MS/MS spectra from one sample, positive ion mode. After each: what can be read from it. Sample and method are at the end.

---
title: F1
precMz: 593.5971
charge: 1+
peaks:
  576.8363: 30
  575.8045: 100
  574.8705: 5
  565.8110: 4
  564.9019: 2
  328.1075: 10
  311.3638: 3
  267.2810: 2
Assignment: Composition C38H77N2O2+; not identified further. This scan alone may not settle the call. Much of the strong signal is not assigned to this ion. Retention 3805 s.

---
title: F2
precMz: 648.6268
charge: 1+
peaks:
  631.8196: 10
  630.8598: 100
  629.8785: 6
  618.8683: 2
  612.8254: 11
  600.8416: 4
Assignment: Composition C42H82NO3+; not identified further. This scan alone may not settle the call. Retention 3789 s.

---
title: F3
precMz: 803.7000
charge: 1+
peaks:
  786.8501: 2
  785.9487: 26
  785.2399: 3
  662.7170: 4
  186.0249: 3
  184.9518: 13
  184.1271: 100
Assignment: Tentative composition C46H96N2O6P+. This scan alone may not settle the call. Much of the strong signal is not assigned to this ion. Retention 3812 s.

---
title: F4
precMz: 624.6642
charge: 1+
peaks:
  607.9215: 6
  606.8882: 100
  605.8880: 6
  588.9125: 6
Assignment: Tentative composition C41H86NO2+. This scan alone may not settle the call. Retention 3792 s.

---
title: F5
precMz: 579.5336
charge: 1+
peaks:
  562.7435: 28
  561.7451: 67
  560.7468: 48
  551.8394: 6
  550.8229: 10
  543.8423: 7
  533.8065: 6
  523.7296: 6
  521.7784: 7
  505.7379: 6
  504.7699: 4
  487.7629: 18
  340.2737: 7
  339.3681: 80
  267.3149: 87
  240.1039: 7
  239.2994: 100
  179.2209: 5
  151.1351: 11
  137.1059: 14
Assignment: Composition C37H71O4+; not identified further. This scan alone may not settle the call. Retention 3829 s.

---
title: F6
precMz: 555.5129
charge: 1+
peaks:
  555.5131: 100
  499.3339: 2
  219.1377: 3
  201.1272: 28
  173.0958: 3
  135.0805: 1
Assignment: Candidate ion formulas, none certain: C38H67O2+ (82% of fragment height). Under C38H67O2+: main product ions: 219.1377 C14H19O2+, 201.1272 C14H17O+, 173.0958 C12H13O+. Retention 3799 s.

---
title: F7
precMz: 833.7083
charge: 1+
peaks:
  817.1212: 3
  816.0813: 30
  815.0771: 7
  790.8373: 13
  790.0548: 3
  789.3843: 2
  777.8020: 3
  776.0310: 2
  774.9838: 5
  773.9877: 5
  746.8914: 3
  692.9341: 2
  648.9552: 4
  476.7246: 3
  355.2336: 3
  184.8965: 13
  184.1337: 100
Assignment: Tentative composition C47H98N2O7P+. This scan alone may not settle the call. Retention 3821 s.
Annotated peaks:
- m/z 184.1337 C10H18NO2+

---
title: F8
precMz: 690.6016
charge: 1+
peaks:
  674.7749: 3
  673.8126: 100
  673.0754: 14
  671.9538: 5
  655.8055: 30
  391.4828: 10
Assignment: Composition C43H80NO5+; not identified further. This scan alone may not settle the call. Much of the strong signal is not assigned to this ion. Retention 3808 s.

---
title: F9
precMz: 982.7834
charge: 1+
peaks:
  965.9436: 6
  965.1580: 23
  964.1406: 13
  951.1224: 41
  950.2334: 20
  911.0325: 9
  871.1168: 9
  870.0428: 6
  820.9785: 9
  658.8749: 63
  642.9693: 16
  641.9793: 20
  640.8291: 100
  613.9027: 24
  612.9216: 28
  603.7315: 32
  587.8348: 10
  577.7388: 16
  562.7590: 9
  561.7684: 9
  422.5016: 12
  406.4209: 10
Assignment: Tentative composition C64H104NO6+. Much of the strong signal is not assigned to this ion. Retention 3787 s.

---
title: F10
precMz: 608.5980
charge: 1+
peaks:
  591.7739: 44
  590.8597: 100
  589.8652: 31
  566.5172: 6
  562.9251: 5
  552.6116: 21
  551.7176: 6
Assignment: Tentative composition C39H78NO3+. This scan alone may not settle the call. Retention 3813 s.

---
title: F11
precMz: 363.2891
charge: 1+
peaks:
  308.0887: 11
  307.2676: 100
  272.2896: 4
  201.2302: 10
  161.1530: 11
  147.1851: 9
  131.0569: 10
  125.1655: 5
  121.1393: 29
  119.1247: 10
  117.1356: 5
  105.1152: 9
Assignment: Composition C23H39O3+; not identified further. This scan alone may not settle the call. Much of the strong signal is not assigned to this ion. Retention 3786 s.

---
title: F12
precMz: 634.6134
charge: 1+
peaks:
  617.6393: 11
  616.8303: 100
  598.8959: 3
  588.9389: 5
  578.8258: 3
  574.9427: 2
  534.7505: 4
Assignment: Composition C41H80NO3+; not identified further. This scan alone may not settle the call. Retention 3799 s.

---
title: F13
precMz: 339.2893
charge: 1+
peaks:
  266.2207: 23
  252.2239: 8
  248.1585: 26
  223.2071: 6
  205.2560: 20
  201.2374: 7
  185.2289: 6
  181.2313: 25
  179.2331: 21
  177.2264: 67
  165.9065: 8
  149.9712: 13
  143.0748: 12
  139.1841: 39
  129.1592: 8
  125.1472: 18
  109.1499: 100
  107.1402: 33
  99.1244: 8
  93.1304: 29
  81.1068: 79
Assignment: Composition C21H39O3+; not identified further. This scan alone may not settle the call. Much of the strong signal is not assigned to this ion. Retention 3825 s.

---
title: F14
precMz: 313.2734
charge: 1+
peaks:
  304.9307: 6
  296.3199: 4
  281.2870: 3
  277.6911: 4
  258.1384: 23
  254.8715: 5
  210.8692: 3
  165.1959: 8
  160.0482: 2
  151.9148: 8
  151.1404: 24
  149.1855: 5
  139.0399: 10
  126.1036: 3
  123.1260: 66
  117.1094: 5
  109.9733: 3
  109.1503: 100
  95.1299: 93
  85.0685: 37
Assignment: Composition C19H37O3+; not identified further. This scan alone may not settle the call. Much of the strong signal is not assigned to this ion. Retention 3818 s.

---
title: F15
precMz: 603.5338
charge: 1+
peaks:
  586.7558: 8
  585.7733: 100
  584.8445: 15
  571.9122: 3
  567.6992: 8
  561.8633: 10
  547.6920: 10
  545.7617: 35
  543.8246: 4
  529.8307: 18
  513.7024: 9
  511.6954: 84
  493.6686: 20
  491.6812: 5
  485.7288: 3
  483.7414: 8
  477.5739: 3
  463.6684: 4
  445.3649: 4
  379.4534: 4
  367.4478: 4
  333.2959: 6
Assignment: Tentative composition C39H71O4+. Much of the strong signal is not assigned to this ion. Retention 3811 s.

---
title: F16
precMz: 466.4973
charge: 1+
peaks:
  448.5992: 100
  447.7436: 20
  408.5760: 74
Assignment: Tentative composition C31H64NO+. This scan alone may not settle the call. Retention 3793 s.

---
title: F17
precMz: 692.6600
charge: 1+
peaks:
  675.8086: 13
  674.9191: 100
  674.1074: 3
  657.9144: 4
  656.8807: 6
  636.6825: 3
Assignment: Reads as inorganic or metal-containing ion. This scan alone may not settle the call. Retention 3809 s.

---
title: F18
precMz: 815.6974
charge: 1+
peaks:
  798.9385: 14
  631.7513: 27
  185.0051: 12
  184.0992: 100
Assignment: A weak lead: SM 42:1;O2, C47H95N2O6P, [M+H]+. Retention 3789 s.
Annotated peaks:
- m/z 184.0992 C12H12N2+•

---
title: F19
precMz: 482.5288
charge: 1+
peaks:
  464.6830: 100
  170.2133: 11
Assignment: Composition C32H68NO+; not identified further. This scan alone may not settle the call. Retention 3801 s.

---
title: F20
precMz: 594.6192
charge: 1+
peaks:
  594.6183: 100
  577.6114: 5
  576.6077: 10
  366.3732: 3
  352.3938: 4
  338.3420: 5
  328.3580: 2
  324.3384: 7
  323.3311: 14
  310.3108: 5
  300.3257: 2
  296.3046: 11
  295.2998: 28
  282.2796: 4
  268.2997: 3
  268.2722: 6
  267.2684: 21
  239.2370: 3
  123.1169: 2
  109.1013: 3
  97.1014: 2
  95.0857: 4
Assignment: Losses from the precursor: H2O to 576.6077. Candidate ion formulas, none certain: C39H80NO2+ (83% of fragment height). If right, neutral C39H79NO2, [M+H]+. Under C39H80NO2+: fragments: 576.6077 C39H78NO+, 366.3732 C24H48NO+, 352.3938 C24H50N+, 338.3420 C22H44NO+, 328.3580 C21H46NO+, 323.3311 C22H43O+, 310.3108 C20H40NO+, 300.3257 C19H42NO+, 295.2998 C20H39O+, 282.2796 C18H36NO+, 268.2997 C18H38N+, 267.2684 C18H35O+, 239.2370 C16H31O+, 123.1169 C9H15+, 109.1013 C8H13+, 97.1014 C7H13+, 95.0857 C7H11+. Retention 3816 s.

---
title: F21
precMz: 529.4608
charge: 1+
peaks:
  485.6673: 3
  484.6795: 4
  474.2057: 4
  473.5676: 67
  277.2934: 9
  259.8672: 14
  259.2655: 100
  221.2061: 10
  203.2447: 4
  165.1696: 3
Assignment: Composition C35H61O3+; not identified further. This scan alone may not settle the call. Retention 3822 s.

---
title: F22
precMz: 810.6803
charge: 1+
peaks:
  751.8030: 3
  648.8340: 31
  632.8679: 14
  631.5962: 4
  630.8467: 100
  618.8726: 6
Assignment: Composition C48H92NO8+; not identified further. This scan alone may not settle the call. Much of the strong signal is not assigned to this ion. Retention 3803 s.

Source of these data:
Source: Homo sapiens
Acquired on: LTQ Orbitrap Velos
Preparation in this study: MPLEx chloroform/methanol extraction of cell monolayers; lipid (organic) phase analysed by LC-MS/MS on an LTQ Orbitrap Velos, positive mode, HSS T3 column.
Treatment: icMERS-CoV infection
Time: 48 h
Method: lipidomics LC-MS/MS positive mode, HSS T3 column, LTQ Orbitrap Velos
Material: primary human airway epithelial cells
Project: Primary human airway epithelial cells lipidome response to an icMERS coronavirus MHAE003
